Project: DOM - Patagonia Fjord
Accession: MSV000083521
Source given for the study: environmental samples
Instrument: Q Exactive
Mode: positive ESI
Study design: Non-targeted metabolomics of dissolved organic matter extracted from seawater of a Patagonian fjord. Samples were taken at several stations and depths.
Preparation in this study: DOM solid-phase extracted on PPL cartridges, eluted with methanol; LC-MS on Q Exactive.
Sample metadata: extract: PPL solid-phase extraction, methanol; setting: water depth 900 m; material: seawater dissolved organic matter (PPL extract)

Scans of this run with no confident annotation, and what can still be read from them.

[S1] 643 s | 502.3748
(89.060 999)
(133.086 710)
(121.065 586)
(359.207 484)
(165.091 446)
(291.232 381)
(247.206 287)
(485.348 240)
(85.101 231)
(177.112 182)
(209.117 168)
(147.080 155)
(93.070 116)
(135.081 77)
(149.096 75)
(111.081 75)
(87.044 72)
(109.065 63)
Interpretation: Tentatively CCCCCCCCCc1ccc(OCCOCCOCCOCCOCCOCCO)cc1 or a related isomer (C27H48O7, [M+NH4]+). Likely class: Benzene and substituted derivatives. Estimated probability 0.51.
Structure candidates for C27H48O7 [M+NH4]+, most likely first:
- CCCCCCC(C)(C)c1ccc(OCCOCCOCCOCCOCCOCCO)cc1 (21%)
- CCCCCCCCCc1ccc(OCCOCCOCCOCCOCCOCCO)cc1 (14%)
- none of these (65%)
Peaks:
- 485.348 C27H49O7+
- 359.207 C18H31O7+
- 247.206 C17H27O+
- 209.117 C12H17O3+
- 165.091 C10H13O2+
- 147.080 C10H11O+
- 111.081 C7H11O+
- 109.065 C7H9O+
- 93.070 C7H9+
- 87.044 C4H7O2+
- 85.101 C6H13+

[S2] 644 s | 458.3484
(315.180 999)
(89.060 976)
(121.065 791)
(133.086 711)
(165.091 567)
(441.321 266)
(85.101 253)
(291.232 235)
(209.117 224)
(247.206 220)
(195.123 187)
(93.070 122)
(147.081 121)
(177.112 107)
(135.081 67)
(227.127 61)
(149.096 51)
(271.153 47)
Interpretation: Tentatively CCCCCCCCCc1ccc(OCCOCCOCCOCCOCCO)cc1 or a related isomer (C25H44O6, [M+NH4]+). Likely class: Benzene and substituted derivatives. Estimated probability 0.51.
Structure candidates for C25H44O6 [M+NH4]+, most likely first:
- CCCCCCC(C)(C)c1ccc(OCCOCCOCCOCCOCCO)cc1 (28%)
- CCCCCCCCCc1ccc(OCCOCCOCCOCCOCCO)cc1 (14%)
- none of these (58%)
Peaks:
- 441.321 C25H45O6+
- 315.180 C16H27O6+
- 271.153 C14H23O5+
- 247.206 C17H27O+
- 227.127 C12H19O4+
- 209.117 C12H17O3+
- 195.123 C8H19O5+
- 165.091 C10H13O2+
- 147.081 C10H11O+
- 93.070 C7H9+
- 85.101 C6H13+

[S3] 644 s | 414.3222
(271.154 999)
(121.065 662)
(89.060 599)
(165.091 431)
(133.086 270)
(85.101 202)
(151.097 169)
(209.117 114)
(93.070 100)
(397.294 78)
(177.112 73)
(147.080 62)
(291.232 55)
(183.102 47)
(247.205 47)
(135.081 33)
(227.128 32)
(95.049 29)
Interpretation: Likely formula C23H40O5 ([M+NH4]+, ion C23H44NO5+). Estimated probability 0.99.
Structure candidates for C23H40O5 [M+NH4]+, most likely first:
- CCCCCCC(C)(C)c1ccc(OCCOCCOCCOCCO)cc1 (30%)
- none of these (70%)
Peaks:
- 397.294 C23H41O5+
- 271.154 C14H23O5+
- 209.117 C12H17O3+
- 183.102 C10H15O3+
- 165.091 C10H13O2+
- 151.097 C6H15O4+
- 147.080 C10H11O+
- 93.070 C7H9+
- 85.101 C6H13+

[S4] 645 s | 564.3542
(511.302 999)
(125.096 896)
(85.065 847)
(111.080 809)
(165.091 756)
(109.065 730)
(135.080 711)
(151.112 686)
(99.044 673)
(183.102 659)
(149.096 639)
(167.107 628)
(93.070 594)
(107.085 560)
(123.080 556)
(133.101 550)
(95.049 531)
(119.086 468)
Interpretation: Likely formula C31H46O8 ([M+NH4]+, ion C31H50NO8+). Estimated probability 0.99.
Peaks:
- 183.102 C10H15O3+
- 167.107 C10H15O2+
- 165.091 C10H13O2+
- 151.112 C10H15O+
- 119.086 C9H11+
- 111.080 C7H11O+
- 109.065 C7H9O+
- 107.085 C8H11+
- 99.044 C5H7O2+
- 95.049 C6H7O+
- 93.070 C7H9+
- 85.065 C5H9O+

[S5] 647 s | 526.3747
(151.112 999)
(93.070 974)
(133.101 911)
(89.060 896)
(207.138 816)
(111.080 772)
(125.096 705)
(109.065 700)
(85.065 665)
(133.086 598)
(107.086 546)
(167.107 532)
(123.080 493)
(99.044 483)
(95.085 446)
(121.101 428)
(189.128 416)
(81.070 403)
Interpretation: Tentative composition C29H52NO7+. Estimated probability 0.84.
Peaks:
- 207.138 C13H19O2+
- 189.128 C13H17O+
- 167.107 C10H15O2+
- 151.112 C10H15O+
- 111.080 C7H11O+
- 109.065 C7H9O+
- 107.086 C8H11+
- 99.044 C5H7O2+
- 95.085 C7H11+
- 93.070 C7H9+
- 85.065 C5H9O+
- 81.070 C6H9+

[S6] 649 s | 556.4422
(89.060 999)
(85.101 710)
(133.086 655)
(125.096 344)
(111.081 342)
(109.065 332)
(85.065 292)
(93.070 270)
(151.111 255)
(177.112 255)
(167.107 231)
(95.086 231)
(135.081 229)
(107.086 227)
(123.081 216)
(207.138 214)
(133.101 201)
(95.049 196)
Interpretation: Likely formula C28H58O9 ([M+NH4]+, ion C28H62NO9+). A better scan would help confirm this. Estimated probability 0.83.
Structure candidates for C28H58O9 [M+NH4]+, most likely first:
- Octaethylene glycol monododecyl ether, CCCCCCCCCCCCOCCOCCOCCOCCOCCOCCOCCOCCO (39%)
- none of these (61%)
Peaks:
- 207.138 C13H19O2+
- 177.112 C8H17O4+
- 167.107 C10H15O2+
- 151.111 C10H15O+
- 111.081 C7H11O+
- 109.065 C7H9O+
- 107.086 C8H11+
- 95.086 C7H11+
- 95.049 C6H7O+
- 93.070 C7H9+
- 89.060 C4H9O2+
- 85.101 C6H13+
- 85.065 C5H9O+

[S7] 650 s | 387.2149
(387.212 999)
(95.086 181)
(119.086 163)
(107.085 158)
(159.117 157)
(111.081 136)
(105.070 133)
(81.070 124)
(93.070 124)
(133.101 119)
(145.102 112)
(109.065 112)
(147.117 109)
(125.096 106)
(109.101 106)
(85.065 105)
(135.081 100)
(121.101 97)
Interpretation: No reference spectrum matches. Ranked ion formulas (unconfirmed): C16H36O8P+, score 0.18; C21H32NaO5+, score 0.09. Fragments with one fitting formula: 159.117 C12H15+, 147.117 C11H15+, 119.086 C9H11+, 111.081 C7H11O+, 109.101 C8H13+, 109.065 C7H9O+, 107.085 C8H11+, 105.070 C8H9+, 95.086 C7H11+, 93.070 C7H9+, 85.065 C5H9O+, 81.070 C6H9+.

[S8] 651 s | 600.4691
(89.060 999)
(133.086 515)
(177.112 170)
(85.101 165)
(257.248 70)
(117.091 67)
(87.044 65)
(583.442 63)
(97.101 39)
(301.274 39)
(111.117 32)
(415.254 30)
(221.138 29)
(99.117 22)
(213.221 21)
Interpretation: Tentatively CCCCCCCCCCOCC(C)OCC(C)OCCOCCOCCOCCOCCOCCOCCO or a related isomer (C30H62O10, [M+NH4]+). Likely class: Organooxygen compounds. Estimated probability 0.50.
Structure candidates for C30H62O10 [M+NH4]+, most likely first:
- CCCCCCCCCCOCC(C)OCC(C)OCCOCCOCCOCCOCCOCCOCCO (50%)
- Polidocanol, CCCCCCCCCCCCOCCOCCOCCOCCOCCOCCOCCOCCOCCO (3%)
- none of these (47%)
Peaks:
- 583.442 C30H63O10+
- 257.248 C16H33O2+
- 177.112 C8H17O4+
- 117.091 C6H13O2+
- 89.060 C4H9O2+
- 87.044 C4H7O2+
- 85.101 C6H13+

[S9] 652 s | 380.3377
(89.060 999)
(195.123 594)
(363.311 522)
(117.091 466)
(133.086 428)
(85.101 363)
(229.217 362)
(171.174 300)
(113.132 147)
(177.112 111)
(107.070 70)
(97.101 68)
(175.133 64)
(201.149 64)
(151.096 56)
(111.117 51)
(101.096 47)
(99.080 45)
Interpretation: [M+NH4]+ of C20H42O5; probably 3,6,9,12-Tetraoxatetracosan-1-ol, CCCCCCCCCCCCOCCOCCOCCOCCO or a near isomer. Likely class: Organooxygen compounds. Estimated probability 0.78.
Structure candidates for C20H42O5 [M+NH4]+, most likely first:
- 3,6,9,12-Tetraoxatetracosan-1-ol, CCCCCCCCCCCCOCCOCCOCCOCCO (78%)
- 2-[2-[2-[2-(3-methylundecoxy)ethoxy]ethoxy]ethoxy]ethanol, CCCCCCCCC(C)CCOCCOCCOCCOCCO (6%)
- none of these (16%)
Peaks:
- 363.311 C20H43O5+
- 201.149 C11H21O3+
- 195.123 C8H19O5+
- 175.133 C9H19O3+
- 171.174 C11H23O+
- 151.096 C6H15O4+
- 117.091 C6H13O2+
- 113.132 C8H17+
- 111.117 C8H15+
- 107.070 C4H11O3+
- 101.096 C6H13O+
- 99.080 C6H11O+
- 97.101 C7H13+
- 85.101 C6H13+

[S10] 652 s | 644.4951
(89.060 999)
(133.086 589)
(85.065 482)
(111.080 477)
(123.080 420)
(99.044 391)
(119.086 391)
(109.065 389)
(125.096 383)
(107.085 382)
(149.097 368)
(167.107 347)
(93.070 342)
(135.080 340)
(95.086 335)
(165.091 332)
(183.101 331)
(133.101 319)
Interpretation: Tentative composition C32H70NO11+. A better scan would help confirm this. Estimated probability 0.71.
Structure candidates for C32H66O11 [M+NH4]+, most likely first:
- CCCCCCCCCCCCOCCOCCOCCOCCOCCOCCOCCOCCOCCOCCO (34%)
- none of these (66%)
Peaks:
- 183.101 C10H15O3+
- 167.107 C10H15O2+
- 165.091 C10H13O2+
- 119.086 C9H11+
- 111.080 C7H11O+
- 109.065 C7H9O+
- 107.085 C8H11+
- 99.044 C5H7O2+
- 95.086 C7H11+
- 93.070 C7H9+
- 89.060 C4H9O2+
- 85.065 C5H9O+

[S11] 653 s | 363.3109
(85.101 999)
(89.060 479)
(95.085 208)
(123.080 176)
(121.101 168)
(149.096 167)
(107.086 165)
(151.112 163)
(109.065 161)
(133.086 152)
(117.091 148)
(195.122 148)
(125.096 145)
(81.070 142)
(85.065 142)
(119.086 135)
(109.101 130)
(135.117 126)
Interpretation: Likely formula C20H42O5 ([M+H]+, ion C20H43O5+). Estimated probability 0.75.
Peaks:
- 195.122 C8H19O5+
- 151.112 C10H15O+
- 135.117 C10H15+
- 119.086 C9H11+
- 117.091 C6H13O2+
- 109.101 C8H13+
- 109.065 C7H9O+
- 107.086 C8H11+
- 95.085 C7H11+
- 85.101 C6H13+
- 85.065 C5H9O+
- 81.070 C6H9+

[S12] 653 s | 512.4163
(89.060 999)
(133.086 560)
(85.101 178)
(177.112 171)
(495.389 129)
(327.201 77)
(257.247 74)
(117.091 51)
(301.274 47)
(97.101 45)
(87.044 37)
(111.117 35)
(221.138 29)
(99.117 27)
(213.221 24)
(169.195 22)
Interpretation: [M+NH4]+ of C26H54O8; probably Dodecylheptaglycol, CCCCCCCCCCCCOCCOCCOCCOCCOCCOCCOCCO or a near isomer. Likely class: Organooxygen compounds. Estimated probability 0.70.
Structure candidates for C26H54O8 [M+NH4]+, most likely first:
- Dodecylheptaglycol, CCCCCCCCCCCCOCCOCCOCCOCCOCCOCCOCCO (70%)
- none of these (30%)
Peaks:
- 495.389 C26H55O8+
- 327.201 C14H31O8+
- 257.247 C16H33O2+
- 177.112 C8H17O4+
- 117.091 C6H13O2+
- 97.101 C7H13+
- 89.060 C4H9O2+
- 85.101 C6H13+

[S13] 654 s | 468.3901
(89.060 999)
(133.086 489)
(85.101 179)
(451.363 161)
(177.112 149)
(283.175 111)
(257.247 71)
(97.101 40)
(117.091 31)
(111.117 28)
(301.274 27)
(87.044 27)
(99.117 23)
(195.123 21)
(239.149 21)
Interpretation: Likely formula C24H50O7 ([M+NH4]+, ion C24H54NO7+). Likely class: Organooxygen compounds. Estimated probability 0.82.
Structure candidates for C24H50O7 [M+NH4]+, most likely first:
- Hexaethylene glycol monododecyl ether, CCCCCCCCCCCCOCCOCCOCCOCCOCCOCCO (38%)
- CCCCCCCCCCC(C)OCCOCCOCCOCCOCCOCCO (in silico) (5%)
- none of these (57%)
Peaks:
- 451.363 C24H51O7+
- 283.175 C12H27O7+
- 257.247 C16H33O2+
- 85.101 C6H13+

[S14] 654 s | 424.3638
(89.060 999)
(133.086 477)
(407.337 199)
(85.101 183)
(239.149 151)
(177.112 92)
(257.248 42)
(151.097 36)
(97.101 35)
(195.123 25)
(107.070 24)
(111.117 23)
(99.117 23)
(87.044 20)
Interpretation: [M+NH4]+ of C22H46O6; probably Laureth-5, CCCCCCCCCCCCOCCOCCOCCOCCOCCO or a near isomer. Likely class: Organooxygen compounds. Estimated probability 0.82.
Structure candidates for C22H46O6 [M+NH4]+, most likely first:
- Laureth-5, CCCCCCCCCCCCOCCOCCOCCOCCOCCO (82%)
- none of these (18%)
Peaks:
- 407.337 C22H47O6+
- 239.149 C10H23O6+
- 85.101 C6H13+

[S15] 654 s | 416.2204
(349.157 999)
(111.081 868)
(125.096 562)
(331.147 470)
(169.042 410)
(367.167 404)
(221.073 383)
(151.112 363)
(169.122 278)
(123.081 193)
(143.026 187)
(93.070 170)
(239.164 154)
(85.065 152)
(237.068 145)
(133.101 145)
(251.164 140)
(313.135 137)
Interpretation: Tentative composition C21H35ClNO5+. Estimated probability 0.51.
Peaks:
- 367.167 C20H28ClO4+
- 349.157 C20H26ClO3+
- 331.147 C20H24ClO2+
- 313.135 C20H22ClO+
- 251.164 C15H23O3+
- 239.164 C14H23O3+
- 221.073 C13H14ClO+
- 169.122 C10H17O2+
- 169.042 C9H10ClO+
- 151.112 C10H15O+
- 143.026 C7H8ClO+
- 111.081 C7H11O+
- 93.070 C7H9+
- 85.065 C5H9O+
